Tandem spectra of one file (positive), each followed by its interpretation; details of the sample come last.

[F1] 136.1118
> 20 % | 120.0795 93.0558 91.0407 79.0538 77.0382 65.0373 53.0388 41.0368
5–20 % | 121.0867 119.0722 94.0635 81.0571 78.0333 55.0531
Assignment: Ion formula C9H14N+; adduct and structure open. A better scan would help confirm this. Estimated probability 0.98. It comes off at 855 s.
Peaks: 120.0795 C8H10N+ (loss of CH4); 79.0538 C6H7+ (loss of C3H7N); 78.0333 C5H4N+ (loss of C4H10); 77.0382 C6H5+ (loss of C3H9N); 55.0531 C4H7+ (loss of C5H7N); 53.0388 C4H5+ (loss of C5H9N)

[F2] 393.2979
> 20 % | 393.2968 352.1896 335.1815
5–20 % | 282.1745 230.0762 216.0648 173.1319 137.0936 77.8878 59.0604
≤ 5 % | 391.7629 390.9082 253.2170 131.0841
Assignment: Tentative composition C24H41O4+. A better scan would help confirm this. Some main peaks are unassigned, so the spectrum may be mixed. It comes off at 866 s.

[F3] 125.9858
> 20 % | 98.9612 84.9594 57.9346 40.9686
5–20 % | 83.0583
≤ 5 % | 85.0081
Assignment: Reads as inorganic or metal-containing ion. A better scan would help confirm this. Estimated probability 0.78. It comes off at 787 s.

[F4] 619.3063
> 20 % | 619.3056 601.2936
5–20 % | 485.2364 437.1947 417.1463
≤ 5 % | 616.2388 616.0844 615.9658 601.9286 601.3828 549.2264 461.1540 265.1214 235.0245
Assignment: Losses from the precursor: H2O to 601.2936. Tentative formulas, best first: C28H47N2O13+ (78% of fragment height). It comes off at 821 s.

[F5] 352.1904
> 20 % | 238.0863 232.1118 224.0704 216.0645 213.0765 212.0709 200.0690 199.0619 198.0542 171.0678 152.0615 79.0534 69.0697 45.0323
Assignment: Ion formula C22H26NO3+; adduct and structure open. A better scan would help confirm this. Estimated probability 0.94. It comes off at 852 s.
Peaks: 238.0863 C15H12NO2+; 232.1118 C17H14N+; 224.0704 C14H10NO2+; 216.0645 C12H10NO3+; 212.0709 C13H10NO2+; 199.0619 C12H9NO2+•; 198.0542 C12H8NO2+; 171.0678 C11H9NO+•; 152.0615 C12H8+•; 79.0534 C6H7+; 69.0697 C5H9+

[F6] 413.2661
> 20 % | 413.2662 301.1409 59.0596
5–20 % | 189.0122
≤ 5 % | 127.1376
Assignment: Ion formula C24H38NaO4+; adduct and structure open. It comes off at 874 s.

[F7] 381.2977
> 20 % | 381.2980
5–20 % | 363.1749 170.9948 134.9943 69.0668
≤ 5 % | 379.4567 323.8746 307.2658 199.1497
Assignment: Ion formula C21H42NaO4+; adduct and structure open. This ion alone may not settle the call. It comes off at 808 s.

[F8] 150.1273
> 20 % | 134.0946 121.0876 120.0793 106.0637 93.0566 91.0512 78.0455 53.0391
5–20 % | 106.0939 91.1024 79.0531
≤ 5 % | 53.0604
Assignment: Ion formula C10H16N+; adduct and structure open. A better scan would help confirm this. It comes off at 880 s.

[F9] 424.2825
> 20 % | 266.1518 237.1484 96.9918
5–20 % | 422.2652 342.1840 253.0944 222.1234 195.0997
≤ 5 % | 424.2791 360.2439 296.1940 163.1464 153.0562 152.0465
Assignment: Tentative formulas, best first: C20H43NO6P+ (63% of fragment height). It comes off at 792 s.

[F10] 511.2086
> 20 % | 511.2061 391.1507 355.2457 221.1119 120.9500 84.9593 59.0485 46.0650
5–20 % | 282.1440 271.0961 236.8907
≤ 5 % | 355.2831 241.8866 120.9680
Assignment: By mass alone: 59.0485 C3H7O+, 46.0650 C2H8N+. It comes off at 794 s.

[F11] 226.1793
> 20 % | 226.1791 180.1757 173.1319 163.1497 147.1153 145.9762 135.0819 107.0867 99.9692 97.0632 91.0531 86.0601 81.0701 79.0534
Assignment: Ion formula C13H24NO2+; adduct and structure open. It comes off at 803 s.

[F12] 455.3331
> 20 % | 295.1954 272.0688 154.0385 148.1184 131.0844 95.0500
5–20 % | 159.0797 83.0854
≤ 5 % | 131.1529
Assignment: By mass alone: 131.0844 C10H11+, 83.0854 C6H11+. It comes off at 784 s.

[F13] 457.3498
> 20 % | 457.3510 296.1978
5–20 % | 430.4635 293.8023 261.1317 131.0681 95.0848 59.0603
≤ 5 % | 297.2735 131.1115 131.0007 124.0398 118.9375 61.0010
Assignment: By mass alone: 124.0398 C6H6NO2+, 95.0848 C7H11+, 59.0603 C2H7N2+. It comes off at 768 s.

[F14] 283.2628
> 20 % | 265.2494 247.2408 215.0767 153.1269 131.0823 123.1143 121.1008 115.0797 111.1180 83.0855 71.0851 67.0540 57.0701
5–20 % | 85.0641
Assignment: C18H35O2+; most likely C18H34O2 as [M+H]+. No structure assigned. Estimated probability 0.81. It comes off at 807 s.
Peaks: 247.2408 C18H31+ (loss of 2 H2O); 153.1269 C10H17O+; 121.1008 C9H13+; 85.0641 C5H9O+; 83.0855 C6H11+; 71.0851 C5H11+; 67.0540 C5H7+; 57.0701 C4H9+

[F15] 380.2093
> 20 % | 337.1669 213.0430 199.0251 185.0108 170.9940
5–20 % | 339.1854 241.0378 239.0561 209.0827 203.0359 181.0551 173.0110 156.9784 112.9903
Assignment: Likely iron adduct ion: FeC16H38NO5+. A better scan would help confirm this. Estimated probability 0.80. It comes off at 807 s.

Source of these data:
Source: Aspergillus section Flavi
Mass spectrometer: Agilent Quadrupole Time-of-Flight LC/MS
Run details: extract: isopropanol:ethyl acetate (1:3) with 1% formic acid; material: agar culture plugs; time: 7 days; medium: Czapek yeast agar (CYA)
Project: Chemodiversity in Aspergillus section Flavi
